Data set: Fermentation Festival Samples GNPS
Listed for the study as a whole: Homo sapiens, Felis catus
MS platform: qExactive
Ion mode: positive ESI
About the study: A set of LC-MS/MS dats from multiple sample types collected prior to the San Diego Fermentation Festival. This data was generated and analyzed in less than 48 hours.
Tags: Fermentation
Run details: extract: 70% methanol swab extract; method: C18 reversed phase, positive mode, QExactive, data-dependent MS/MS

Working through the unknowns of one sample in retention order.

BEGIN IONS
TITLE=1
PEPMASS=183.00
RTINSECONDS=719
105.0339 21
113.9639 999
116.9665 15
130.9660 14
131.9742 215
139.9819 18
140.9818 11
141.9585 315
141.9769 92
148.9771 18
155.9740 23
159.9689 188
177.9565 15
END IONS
Likely inorganic or metal-containing ion.

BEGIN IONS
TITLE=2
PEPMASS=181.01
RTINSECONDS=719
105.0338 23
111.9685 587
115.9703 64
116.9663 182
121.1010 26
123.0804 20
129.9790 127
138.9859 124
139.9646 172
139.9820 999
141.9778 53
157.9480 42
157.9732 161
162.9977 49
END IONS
Likely inorganic or metal-containing ion.

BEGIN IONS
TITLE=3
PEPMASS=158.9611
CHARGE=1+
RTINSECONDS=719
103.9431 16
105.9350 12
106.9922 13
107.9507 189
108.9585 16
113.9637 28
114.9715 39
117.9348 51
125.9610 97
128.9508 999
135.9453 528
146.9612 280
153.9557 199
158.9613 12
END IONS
Likely inorganic or metal-containing ion.
